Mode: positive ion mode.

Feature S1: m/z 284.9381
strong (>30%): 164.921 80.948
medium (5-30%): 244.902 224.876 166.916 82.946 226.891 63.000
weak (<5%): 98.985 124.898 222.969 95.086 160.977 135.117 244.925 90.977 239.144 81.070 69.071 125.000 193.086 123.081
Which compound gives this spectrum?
Likely inorganic or metal-containing ion. Retention 37 s.

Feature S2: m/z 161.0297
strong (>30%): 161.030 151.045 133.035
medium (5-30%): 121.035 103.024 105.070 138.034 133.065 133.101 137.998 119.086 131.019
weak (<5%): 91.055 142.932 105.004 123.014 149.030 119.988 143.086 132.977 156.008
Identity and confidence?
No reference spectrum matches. No formula scored well. Losses from the precursor: CO to 133.035. Retention 40 s.

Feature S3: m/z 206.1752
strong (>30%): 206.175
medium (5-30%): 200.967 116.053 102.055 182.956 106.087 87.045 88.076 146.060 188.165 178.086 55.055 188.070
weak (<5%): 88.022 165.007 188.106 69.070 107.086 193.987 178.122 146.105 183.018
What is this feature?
Tentative composition C10H24NO3+. This spectrum alone may not be enough to confirm it. Retention 42 s.

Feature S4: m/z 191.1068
strong (>30%): 191.106 [C12H15O2+ (precursor)] 146.961 145.101 [C11H13+] 163.075 [C10H11O2+] 173.096 [C12H13O+]
medium (5-30%): 107.086 [C8H11+] 121.102 [C9H13+] 149.096 [C10H13O+] 135.081 [C9H11O+] 131.086 [C10H11+] 163.112 [C11H15O+] 173.060 135.117 [C10H15+] 145.065 [C10H9O+] 167.951 117.070 [C9H9+] 93.070 [C7H9+] 121.065 [C8H9O+] 149.060 [C9H9O2+] 105.070 [C8H9+] 119.086 [C9H11+] 91.055 [C7H7+]
Annotation?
Ion formula C12H15O2+; adduct and structure open. Retention 50 s.

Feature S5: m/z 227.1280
strong (>30%): 167.054 95.086 [C7H11+] 69.071 [C5H9+] 121.101 [C9H13+] 167.070 [C9H11O3+] 83.086 [C6H11+] 81.071 [C6H9+] 93.070 [C7H9+] 107.086 [C8H11+] 109.102 [C8H13+] 167.107 [C10H15O2+] 149.096 [C10H13O+] 97.065 [C6H9O+] 111.044 [C6H7O2+] 97.102 [C7H13+] 55.055 [C4H7+] 135.117 [C10H15+] 121.065 [C8H9O+] 67.055 [C5H7+] 79.055 [C6H7+] 123.081 [C8H11O+] 149.132 [C11H17+]
Which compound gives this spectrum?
Likely formula C12H18O4 ([M+H]+, ion C12H19O4+). Retention 52 s.

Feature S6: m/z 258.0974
strong (>30%): 234.955 258.097 [C11H16NO6+ (precursor)] 194.081 [C10H12NO3+] 212.092 [C10H14NO4+] 240.087 [C11H14NO5+]
medium (5-30%): 84.960 148.076 [C9H10NO+] 216.950 166.086 [C9H12NO2+] 167.070 [C9H11O3+] 121.065 [C8H9O+] 149.060 [C9H9O2+] 196.943 74.024 [C2H4NO2+] 252.964 109.065 [C7H9O+] 120.081 [C8H10N+] 198.076 [C9H12NO4+] 252.930 107.086 [C8H11+] 135.044 [C8H7O2+] 150.092 [C9H12NO+]
What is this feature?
Likely formula C11H15NO6 ([M+H]+, ion C11H16NO6+). Retention 62 s.

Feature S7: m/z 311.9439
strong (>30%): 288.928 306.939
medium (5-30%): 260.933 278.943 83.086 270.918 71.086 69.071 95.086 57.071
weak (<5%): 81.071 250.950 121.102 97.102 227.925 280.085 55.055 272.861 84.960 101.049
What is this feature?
Likely inorganic or metal-containing ion. Retention 67 s.

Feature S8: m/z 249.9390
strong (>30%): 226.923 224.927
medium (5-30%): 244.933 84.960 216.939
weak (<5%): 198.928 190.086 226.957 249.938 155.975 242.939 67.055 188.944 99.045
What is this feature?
Likely inorganic or metal-containing ion. Retention 95 s.

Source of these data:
Method: laboratory 7
Run type: blank
Project: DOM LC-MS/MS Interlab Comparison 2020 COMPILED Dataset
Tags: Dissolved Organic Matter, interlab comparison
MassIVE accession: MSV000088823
